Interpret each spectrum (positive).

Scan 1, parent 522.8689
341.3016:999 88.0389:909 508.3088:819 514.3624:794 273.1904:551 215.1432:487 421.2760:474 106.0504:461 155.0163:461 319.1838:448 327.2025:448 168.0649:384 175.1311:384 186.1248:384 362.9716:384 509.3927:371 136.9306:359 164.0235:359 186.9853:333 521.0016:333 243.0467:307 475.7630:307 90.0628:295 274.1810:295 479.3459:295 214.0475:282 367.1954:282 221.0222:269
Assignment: Low-mass fragments fit 106.0504 C3H8NO3+, 88.0389 C3H6NO2+. Eluted at 400 s.

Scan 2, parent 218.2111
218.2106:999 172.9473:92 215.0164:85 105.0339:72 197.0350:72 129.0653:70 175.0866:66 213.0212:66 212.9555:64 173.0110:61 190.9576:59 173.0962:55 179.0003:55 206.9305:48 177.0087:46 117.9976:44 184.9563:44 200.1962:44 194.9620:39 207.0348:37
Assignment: Tentative composition C12H28NO2+. A better scan would help confirm this. Eluted at 191 s.

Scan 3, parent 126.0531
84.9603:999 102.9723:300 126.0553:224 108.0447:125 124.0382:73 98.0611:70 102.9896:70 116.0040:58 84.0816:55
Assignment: No annotation. Eluted at 177 s.

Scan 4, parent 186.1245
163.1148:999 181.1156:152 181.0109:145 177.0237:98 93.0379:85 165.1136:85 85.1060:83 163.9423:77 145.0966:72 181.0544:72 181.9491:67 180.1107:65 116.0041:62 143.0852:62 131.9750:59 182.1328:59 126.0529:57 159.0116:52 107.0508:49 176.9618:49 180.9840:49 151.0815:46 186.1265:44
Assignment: Low-mass fragments fit 145.0966 C6H13N2O2+. Eluted at 217 s.

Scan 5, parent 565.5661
565.5664:999[C36H73N2O2+ precursor] 310.3111:635[C20H40NO+] 282.2785:591[C18H36NO+] 327.3363:147[C20H43N2O+] 299.3061:136[C18H39N2O+] 311.3141:133 281.2953:130[C18H37N2+] 283.2837:112 309.3275:75[C20H41N2+] 328.3443:40 300.3079:26 312.3164:17 563.3868:14 226.9526:14
Assignment: [M+H]+ of C36H72N2O2; probably N-[2-(hexadecanoylamino)ethyl]octadecanamide, CCCCCCCCCCCCCCCCCC(=O)NCCNC(=O)CCCCCCCCCCCCCCC or a near isomer. Likely class: Fatty Acyls. Confidence 0.73. Eluted at 541 s.
Structure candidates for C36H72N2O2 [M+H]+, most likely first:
- N-[2-(hexadecanoylamino)ethyl]octadecanamide, CCCCCCCCCCCCCCCCCC(=O)NCCNC(=O)CCCCCCCCCCCCCCC, p=0.73
- none of these, p=0.27

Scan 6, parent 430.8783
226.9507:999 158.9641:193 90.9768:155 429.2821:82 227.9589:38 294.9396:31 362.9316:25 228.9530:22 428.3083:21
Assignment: Likely inorganic or metal-containing ion. Confidence 0.80. Eluted at 630 s.

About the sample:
Acquired on: impact
Study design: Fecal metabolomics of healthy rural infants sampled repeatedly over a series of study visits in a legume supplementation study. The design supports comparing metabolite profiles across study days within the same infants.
Run type: blank
Method: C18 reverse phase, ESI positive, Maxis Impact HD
Project: Malawi Legume Study
MassIVE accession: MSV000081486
